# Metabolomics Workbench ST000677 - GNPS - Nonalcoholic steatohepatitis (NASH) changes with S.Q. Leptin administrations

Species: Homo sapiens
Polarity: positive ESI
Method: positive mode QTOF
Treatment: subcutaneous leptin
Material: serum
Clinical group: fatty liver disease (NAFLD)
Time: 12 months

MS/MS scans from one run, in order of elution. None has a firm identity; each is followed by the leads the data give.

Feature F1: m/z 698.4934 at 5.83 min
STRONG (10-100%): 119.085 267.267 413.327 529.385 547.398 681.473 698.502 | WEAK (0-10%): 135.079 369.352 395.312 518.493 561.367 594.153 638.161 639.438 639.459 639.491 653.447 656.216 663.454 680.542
Best ion formula, uncertain: C42H68NO7+. (p = 0.64).
Peak assignments: 119.085: C9H11+; 267.267: C18H35O+; 413.327: C24H45O5+; 529.385: C33H53O5+; 547.398: C33H55O6+; 681.473: C42H65O7+ loss of NH3; 698.502: C42H68NO7+ precursor
Ranked candidates for C42H64O7 [M+NH4]+: CCCCCCCCCCCCCCCCCC(=O)OCC(O)C1OC(c2ccc(C)c(C)c2)OC2COC(c3ccc(C)c(C)c3)OC21 23%; other 77%

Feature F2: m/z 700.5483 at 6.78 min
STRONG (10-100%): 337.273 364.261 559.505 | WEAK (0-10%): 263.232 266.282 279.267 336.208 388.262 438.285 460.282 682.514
Candidate ion formulas, none certain: C43H74NO6+ 0.41.

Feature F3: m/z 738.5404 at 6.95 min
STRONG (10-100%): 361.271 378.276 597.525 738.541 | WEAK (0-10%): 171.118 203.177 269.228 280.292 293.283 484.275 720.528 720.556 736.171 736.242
Best ion formula, uncertain: C42H77NO7P+. The call may need more than this one scan.

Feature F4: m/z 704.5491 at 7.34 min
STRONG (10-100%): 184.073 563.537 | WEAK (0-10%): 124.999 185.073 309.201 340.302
Best ion formula, uncertain: C39H77NO7P+. What was isolated is the M+2 isotope of that ion. (p = 0.70)

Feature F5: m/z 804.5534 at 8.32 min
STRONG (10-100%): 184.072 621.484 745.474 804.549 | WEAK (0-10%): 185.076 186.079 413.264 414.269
Probably PC 38:7, C46H78NO8P, as [M+H]+. (p = 0.90).
Peak assignments: 184.072: C5H15NO4P+; 413.264: C19H42O7P+; 804.549: C46H79NO8P+ precursor

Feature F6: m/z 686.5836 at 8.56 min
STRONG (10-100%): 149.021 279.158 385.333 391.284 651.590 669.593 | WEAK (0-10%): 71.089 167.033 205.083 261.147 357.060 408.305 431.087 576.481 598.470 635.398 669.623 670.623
Probably Cer 42:2;O2, C42H81NO3, as [M+K]+. Another ion of the same compound would help confirm this. (p = 0.88)

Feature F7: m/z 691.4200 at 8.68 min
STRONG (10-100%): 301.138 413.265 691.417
Best ion formula, uncertain: C40H60NaO8+. This scan alone may not settle the call. (p = 0.75)

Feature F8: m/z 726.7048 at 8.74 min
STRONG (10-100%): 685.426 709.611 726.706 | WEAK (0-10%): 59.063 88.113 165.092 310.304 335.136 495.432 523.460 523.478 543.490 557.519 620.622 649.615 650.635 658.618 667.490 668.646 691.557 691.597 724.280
Best ion formula, uncertain: C49H92NO2+. This scan alone may not settle the call.

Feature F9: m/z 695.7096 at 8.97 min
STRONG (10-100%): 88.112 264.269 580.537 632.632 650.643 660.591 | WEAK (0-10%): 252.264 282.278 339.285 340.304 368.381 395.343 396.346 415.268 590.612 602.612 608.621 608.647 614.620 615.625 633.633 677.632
Reads as inorganic or metal-containing ion. (p = 0.80)

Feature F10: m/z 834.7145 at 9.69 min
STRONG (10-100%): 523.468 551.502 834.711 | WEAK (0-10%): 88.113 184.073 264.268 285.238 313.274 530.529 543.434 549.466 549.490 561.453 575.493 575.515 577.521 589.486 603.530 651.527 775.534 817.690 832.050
Likely formula C51H92O7 ([M+NH4]+, ion C51H96NO7+). Class: Glycerolipids. (p = 0.82).
Peak assignments: 313.274: C19H37O3+; 523.468: C33H63O4+; 549.490: C35H65O4+; 551.502: C35H67O4+; 561.453: C35H61O5+; 577.521: C37H69O4+; 603.530: C39H71O4+; 817.690: C51H93O7+ loss of NH3; 834.711: C51H96NO7+ precursor

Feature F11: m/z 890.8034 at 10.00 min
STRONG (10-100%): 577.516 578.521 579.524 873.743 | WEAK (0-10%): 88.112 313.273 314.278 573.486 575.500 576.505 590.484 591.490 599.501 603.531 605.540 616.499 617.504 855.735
Best ion formula, uncertain: C56H106NO6+. What was isolated is the M+2 isotope of that ion. (p = 0.70)

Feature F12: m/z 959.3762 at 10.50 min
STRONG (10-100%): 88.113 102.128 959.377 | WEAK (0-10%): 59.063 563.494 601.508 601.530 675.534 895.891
By mass alone: 102.128 C6H16N+, 88.113 C5H14N+.

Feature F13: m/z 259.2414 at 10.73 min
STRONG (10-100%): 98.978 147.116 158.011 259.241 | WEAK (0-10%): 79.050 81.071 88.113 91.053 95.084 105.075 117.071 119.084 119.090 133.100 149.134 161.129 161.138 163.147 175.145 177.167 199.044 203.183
By mass alone: 163.147 C12H19+, 147.116 C11H15+.

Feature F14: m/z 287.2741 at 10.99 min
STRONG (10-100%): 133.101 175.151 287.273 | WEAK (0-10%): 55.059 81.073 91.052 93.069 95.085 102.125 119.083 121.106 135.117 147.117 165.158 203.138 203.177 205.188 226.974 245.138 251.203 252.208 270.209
By mass alone: 147.117 C11H15+, 135.117 C10H15+, 133.101 C10H13+, 95.085 C7H11+, 93.069 C7H9+.

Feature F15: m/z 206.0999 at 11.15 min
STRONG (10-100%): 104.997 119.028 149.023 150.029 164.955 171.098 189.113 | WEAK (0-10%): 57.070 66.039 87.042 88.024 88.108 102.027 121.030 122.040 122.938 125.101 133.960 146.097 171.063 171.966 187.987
By mass alone: 146.097 C10H12N+.
